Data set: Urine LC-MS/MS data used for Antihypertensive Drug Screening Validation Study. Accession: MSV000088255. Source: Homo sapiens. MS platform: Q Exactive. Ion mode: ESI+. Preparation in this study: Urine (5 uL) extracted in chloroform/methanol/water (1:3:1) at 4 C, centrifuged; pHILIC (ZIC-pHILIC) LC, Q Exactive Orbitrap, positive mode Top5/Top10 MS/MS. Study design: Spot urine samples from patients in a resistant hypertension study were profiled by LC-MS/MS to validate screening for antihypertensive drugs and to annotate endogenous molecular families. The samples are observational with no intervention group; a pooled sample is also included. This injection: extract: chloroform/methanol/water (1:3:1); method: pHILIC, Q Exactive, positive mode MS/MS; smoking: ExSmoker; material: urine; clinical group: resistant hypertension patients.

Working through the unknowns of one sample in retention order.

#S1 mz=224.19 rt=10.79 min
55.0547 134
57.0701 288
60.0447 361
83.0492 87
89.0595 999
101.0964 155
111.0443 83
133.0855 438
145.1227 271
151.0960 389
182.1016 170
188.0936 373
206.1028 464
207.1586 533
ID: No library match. No formula scored well.

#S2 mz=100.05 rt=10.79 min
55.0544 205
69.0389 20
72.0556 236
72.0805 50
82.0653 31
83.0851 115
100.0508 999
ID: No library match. No formula scored well. Small ions: 72.0556 C2H6N3+.

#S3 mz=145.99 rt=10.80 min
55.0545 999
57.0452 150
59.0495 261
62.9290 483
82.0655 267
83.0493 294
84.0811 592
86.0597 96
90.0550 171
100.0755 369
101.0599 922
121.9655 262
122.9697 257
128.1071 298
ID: Reads as inorganic or metal-containing ion. A better scan would help confirm this. (p = 0.77)
